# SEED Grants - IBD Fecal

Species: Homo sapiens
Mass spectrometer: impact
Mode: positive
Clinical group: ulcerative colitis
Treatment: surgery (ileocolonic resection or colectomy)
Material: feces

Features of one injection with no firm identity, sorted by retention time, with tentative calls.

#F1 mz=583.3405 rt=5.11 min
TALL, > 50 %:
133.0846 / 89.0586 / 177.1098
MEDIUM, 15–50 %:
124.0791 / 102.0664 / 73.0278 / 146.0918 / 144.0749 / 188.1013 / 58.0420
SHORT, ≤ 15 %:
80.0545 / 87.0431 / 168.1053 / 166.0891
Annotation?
Low-mass fragments fit 89.0586 C4H9O2+, 87.0431 C4H7O2+, 73.0278 C3H5O2+.

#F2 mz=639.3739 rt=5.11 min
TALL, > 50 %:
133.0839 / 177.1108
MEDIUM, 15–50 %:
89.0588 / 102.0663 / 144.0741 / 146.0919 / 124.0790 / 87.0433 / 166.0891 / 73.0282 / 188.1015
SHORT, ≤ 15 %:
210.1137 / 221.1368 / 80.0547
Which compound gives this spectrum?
Low-mass fragments fit 89.0588 C4H9O2+, 87.0433 C4H7O2+, 73.0282 C3H5O2+.

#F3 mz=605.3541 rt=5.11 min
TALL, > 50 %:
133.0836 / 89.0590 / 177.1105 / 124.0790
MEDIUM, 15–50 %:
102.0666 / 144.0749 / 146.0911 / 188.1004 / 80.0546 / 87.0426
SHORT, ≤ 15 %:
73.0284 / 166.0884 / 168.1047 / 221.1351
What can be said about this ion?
Best ion formula, uncertain: C28H54NaO12+. This spectrum alone may not be enough to confirm it.

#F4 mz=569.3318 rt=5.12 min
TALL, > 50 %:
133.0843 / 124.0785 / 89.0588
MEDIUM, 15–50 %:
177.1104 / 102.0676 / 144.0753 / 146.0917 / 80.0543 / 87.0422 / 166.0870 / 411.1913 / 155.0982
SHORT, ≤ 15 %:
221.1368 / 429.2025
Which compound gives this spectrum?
Best ion formula, uncertain: C26H45N6O8+. This spectrum alone may not be enough to confirm it.
Peak assignments: 89.0588 C4H9O2+; 146.0917 C5H12N3O2+; 166.0870 C9H12NO2+; 411.1913 C23H27N2O5+ (loss of C3H18N4O3); 429.2025 C23H29N2O6+ (loss of C3H16N4O2)

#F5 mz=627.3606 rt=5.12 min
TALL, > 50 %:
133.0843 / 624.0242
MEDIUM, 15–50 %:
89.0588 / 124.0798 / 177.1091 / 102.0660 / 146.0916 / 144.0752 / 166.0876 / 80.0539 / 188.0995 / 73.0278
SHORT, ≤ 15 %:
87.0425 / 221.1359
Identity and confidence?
Low-mass fragments fit 144.0752 C5H10N3O2+, 89.0588 C4H9O2+, 87.0425 C4H7O2+, 73.0278 C3H5O2+.

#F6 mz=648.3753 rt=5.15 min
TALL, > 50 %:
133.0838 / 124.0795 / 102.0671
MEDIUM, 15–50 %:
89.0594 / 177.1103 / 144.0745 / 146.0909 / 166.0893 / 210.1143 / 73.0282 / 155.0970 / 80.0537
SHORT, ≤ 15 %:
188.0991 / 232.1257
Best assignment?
Low-mass fragments fit 146.0909 C5H12N3O2+, 89.0594 C4H9O2+, 73.0282 C3H5O2+.

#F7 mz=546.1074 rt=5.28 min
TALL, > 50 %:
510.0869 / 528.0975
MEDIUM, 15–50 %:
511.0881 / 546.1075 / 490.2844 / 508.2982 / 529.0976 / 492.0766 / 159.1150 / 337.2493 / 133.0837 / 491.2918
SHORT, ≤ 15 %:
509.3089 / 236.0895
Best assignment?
Losses from the precursor: H2O to 528.0975, 2 H2O to 510.0869, 3 H2O to 492.0766.

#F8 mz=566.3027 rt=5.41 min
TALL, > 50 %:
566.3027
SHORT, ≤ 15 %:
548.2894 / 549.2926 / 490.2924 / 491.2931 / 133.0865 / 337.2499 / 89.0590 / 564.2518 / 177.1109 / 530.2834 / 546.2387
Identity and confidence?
Likely formula C31H45NO7 ([M+Na]+, ion C31H45NNaO7+).

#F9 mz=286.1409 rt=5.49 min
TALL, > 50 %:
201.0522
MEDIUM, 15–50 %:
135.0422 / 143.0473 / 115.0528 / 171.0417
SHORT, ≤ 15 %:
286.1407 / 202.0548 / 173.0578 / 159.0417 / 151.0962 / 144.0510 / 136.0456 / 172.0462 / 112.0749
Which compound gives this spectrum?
Not annotated.

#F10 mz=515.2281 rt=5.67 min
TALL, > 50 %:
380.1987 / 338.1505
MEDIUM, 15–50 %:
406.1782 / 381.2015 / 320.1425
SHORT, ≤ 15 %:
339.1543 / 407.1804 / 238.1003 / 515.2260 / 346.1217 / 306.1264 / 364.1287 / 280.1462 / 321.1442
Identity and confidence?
Best ion formula, uncertain: C31H32FN2O4+.
Ranked candidates for C31H31FN2O4 [M+H]+: CC(C)c1c(C(=O)Nc2ccc(O)cc2)c(-c2ccccc2)c(-c2ccc(F)cc2)n1CCCCC(=O)O (in silico), p=0.20; something else, p=0.80
Peak assignments: 238.1003 C16H13FN+; 346.1217 C22H17FNO2+ (loss of C9H15NO2)

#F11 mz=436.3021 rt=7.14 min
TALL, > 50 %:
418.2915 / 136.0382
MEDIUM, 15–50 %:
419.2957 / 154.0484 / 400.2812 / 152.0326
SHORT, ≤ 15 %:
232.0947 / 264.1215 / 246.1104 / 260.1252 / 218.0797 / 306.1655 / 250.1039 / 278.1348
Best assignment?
Likely formula C25H41NO5 ([M+H]+, ion C25H42NO5+). Likely class: Benzene and substituted derivatives. This scan alone may not settle the call.
Ranked candidates for C25H41NO5 [M+H]+: CCCCCCC(O)CCCCCCCCCCC(=O)Nc1ccc(O)c(C(=O)O)c1 (in silico), p=0.17; something else, p=0.83
Peak assignments: 136.0382 C7H6NO2+; 152.0326 C7H6NO3+; 154.0484 C7H8NO3+; 218.0797 C12H12NO3+; 232.0947 C13H14NO3+; 264.1215 C14H18NO4+ (loss of C11H24O); 400.2812 C25H38NO3+ (loss of 2 H2O); 418.2915 C25H40NO4+ (loss of H2O)

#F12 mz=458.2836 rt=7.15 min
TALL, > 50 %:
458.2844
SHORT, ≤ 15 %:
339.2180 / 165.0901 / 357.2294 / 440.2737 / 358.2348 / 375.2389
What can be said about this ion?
Best ion formula, uncertain: C25H41NNaO5+. Another ion of the same compound would help confirm this.
Peak assignments: 165.0901 C10H13O2+; 440.2737 C25H39NNaO4+ (loss of H2O); 458.2844 C25H41NNaO5+ (precursor)

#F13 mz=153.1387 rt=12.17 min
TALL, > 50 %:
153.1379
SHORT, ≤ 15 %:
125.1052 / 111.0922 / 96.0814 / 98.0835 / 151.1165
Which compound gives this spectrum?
Ion formula C9H17N2+; adduct and structure open. Likely class: Azepanes.
Peak assignments: 96.0814 C6H10N+ (loss of C3H7N); 111.0922 C6H11N2+ (loss of C3H6); 153.1379 C9H17N2+ (precursor)
